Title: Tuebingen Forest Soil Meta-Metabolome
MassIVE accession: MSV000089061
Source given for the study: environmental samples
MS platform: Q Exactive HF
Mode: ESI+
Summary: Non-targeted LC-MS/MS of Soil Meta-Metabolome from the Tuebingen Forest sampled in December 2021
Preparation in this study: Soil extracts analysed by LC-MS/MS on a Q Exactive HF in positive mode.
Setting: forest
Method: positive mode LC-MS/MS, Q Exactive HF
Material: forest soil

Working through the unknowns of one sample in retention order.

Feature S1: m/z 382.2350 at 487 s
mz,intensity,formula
382.235,100,precursor
74.097,56,C4H12N+
95.086,7,C7H11+
57.070,6,C4H9+
107.086,5,C8H11+
225.166,4,
303.314,4,
81.070,3,C6H9+
121.101,3,
113.843,3,
Annotation: Likely formula C22H33NO3 ([M+Na]+, ion C22H33NNaO3+). A better scan would help confirm this. Confidence 0.81.
Chance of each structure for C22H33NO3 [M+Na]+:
  CC(=O)NC1CCC2(C)C(=CCC3C2CCC2(C)C(C(=O)O)CCC32)C1 26%
  CC1(C(=O)O)CCCC2(C)C3CC4C#CC3(CCC12)CC4C[N+](C)(C)[O-] 7%
  something else 67%

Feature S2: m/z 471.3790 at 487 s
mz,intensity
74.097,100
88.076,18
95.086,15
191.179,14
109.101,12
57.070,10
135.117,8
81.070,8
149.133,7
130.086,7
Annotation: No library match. Formula candidates: C26H51N2O5+ 0.70. If C26H51N2O5+: fragments: 191.179 C14H23+, 149.133 C11H17+, 130.086 C6H12NO2+, 109.101 C8H13+, 95.086 C7H11+, 88.076 C4H10NO+, 81.070 C6H9+, 74.097 C4H12N+, 57.070 C4H9+.

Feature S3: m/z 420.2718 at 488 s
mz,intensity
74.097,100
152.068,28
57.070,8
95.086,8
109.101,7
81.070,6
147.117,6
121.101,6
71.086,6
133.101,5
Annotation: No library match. Formula: undetermined. Low-mass fragments fit 147.117 C11H15+, 109.101 C8H13+, 95.086 C7H11+, 81.070 C6H9+, 71.086 C5H11+.
